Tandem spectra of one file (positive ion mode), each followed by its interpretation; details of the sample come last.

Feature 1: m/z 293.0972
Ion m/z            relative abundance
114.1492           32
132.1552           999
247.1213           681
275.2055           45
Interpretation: Ion formula probably C10H17N2O8+. This ion alone may not settle the call. Much of the strong signal is not assigned to this ion. It comes off at 223 s.

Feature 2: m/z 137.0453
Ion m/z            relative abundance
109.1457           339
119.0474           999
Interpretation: Ion formula probably C5H5N4O+. This scan alone may not settle the call. Much of the strong signal is not assigned to this ion. It comes off at 223 s.

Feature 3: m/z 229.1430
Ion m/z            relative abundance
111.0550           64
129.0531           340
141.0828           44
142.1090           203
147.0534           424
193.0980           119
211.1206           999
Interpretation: Ion formula C12H21O4+; adduct and structure open. This scan alone may not settle the call. Much of the strong signal is not assigned to this ion. It comes off at 223 s.

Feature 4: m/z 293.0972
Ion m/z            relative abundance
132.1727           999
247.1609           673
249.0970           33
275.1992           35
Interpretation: Likely metal adduct ion. This scan alone may not settle the call. (p = 0.79). It comes off at 224 s.

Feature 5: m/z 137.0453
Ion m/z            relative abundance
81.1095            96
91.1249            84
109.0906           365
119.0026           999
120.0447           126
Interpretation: Ion formula probably C5H5N4O+. This scan alone may not settle the call. Much of the strong signal is not assigned to this ion. It comes off at 224 s.

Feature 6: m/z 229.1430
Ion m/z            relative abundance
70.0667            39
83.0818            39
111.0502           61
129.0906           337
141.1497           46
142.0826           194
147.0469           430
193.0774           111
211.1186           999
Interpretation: Ion formula probably C12H21O4+. This scan alone may not settle the call. Much of the strong signal is not assigned to this ion. It comes off at 224 s.

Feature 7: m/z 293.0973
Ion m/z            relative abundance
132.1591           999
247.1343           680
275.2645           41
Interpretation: Ion formula probably C10H17N2O8+. This ion alone may not settle the call. Much of the strong signal is not assigned to this ion. It comes off at 225 s.

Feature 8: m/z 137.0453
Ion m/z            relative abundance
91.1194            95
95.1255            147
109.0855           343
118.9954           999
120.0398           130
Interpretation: Ion formula probably C5H5N4O+. This scan alone may not settle the call. Much of the strong signal is not assigned to this ion. It comes off at 225 s.

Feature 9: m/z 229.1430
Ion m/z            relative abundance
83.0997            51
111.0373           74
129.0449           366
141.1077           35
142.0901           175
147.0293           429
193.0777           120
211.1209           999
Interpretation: Ion formula probably C12H21O4+. This scan alone may not settle the call. Much of the strong signal is not assigned to this ion. It comes off at 225 s.

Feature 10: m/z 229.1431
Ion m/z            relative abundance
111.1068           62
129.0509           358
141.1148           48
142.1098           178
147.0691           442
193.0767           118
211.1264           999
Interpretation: Ion formula probably C12H21O4+. This scan alone may not settle the call. Much of the strong signal is not assigned to this ion. It comes off at 226 s.

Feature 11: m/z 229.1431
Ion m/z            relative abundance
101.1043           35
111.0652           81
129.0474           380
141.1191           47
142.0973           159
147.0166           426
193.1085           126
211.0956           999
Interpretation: Ion formula probably C12H21O4+. This scan alone may not settle the call. Much of the strong signal is not assigned to this ion. It comes off at 227 s.

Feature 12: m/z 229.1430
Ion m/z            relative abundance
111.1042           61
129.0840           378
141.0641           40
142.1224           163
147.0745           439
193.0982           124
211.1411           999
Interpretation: Ion formula probably C12H21O4+. This scan alone may not settle the call. Much of the strong signal is not assigned to this ion. It comes off at 228 s.

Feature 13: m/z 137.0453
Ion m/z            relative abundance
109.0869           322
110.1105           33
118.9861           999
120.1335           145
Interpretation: Ion formula probably C5H5N4O+. This scan alone may not settle the call. Much of the strong signal is not assigned to this ion. It comes off at 229 s.

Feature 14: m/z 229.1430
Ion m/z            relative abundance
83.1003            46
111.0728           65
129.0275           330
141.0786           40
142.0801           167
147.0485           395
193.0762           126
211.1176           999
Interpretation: Ion formula probably C12H21O4+. This scan alone may not settle the call. Much of the strong signal is not assigned to this ion. It comes off at 229 s.

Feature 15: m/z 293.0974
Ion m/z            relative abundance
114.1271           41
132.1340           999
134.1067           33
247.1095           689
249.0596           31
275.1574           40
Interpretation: Likely metal adduct ion. This scan alone may not settle the call. (p = 0.81). It comes off at 230 s.

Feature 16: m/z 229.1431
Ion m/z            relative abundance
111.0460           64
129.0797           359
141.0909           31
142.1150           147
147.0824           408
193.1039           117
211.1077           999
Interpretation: Ion formula probably C12H21O4+. This scan alone may not settle the call. Much of the strong signal is not assigned to this ion. It comes off at 230 s.

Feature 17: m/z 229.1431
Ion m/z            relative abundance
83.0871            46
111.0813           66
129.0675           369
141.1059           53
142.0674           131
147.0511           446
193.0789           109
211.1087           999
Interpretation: Ion formula probably C12H21O4+. This scan alone may not settle the call. Much of the strong signal is not assigned to this ion. It comes off at 231 s.

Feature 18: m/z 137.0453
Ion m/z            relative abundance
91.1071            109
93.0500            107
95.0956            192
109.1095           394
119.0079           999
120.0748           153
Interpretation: Ion formula probably C4H9O5+. This scan alone may not settle the call. Much of the strong signal is not assigned to this ion. It comes off at 232 s.

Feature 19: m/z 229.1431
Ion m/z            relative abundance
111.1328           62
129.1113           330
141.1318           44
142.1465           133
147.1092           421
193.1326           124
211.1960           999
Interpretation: Ion formula C12H21O4+; adduct and structure open. This scan alone may not settle the call. Much of the strong signal is not assigned to this ion. It comes off at 232 s.

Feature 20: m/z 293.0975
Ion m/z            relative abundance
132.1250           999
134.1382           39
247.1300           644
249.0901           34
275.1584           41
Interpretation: Ion formula probably C10H17N2O8+. This ion alone may not settle the call. It comes off at 233 s.

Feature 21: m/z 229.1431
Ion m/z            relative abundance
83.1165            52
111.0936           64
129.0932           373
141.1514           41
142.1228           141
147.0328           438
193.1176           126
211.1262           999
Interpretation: Ion formula probably C12H21O4+. This scan alone may not settle the call. Much of the strong signal is not assigned to this ion. It comes off at 233 s.

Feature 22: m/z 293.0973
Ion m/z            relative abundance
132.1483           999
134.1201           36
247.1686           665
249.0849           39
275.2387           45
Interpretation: Ion formula probably C10H17N2O8+. This ion alone may not settle the call. Much of the strong signal is not assigned to this ion. It comes off at 234 s.

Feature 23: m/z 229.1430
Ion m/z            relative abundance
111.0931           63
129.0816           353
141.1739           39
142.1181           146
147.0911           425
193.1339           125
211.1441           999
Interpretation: Ion formula probably C12H21O4+. This scan alone may not settle the call. Much of the strong signal is not assigned to this ion. It comes off at 234 s.

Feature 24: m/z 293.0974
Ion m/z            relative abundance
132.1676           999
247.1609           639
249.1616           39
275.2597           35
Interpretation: Likely metal adduct ion. This scan alone may not settle the call. (p = 0.79). It comes off at 235 s.

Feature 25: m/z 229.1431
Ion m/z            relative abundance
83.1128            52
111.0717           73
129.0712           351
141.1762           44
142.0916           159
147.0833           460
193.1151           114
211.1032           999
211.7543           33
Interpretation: Ion formula probably C12H21O4+. This scan alone may not settle the call. Much of the strong signal is not assigned to this ion. It comes off at 236 s.

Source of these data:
Source: Homo sapiens
Instrument: LTQ Orbitrap Velos (Thermo Scientific)
Study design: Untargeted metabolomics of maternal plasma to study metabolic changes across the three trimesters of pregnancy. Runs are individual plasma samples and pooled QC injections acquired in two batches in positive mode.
Sample metadata: material: maternal plasma
Title: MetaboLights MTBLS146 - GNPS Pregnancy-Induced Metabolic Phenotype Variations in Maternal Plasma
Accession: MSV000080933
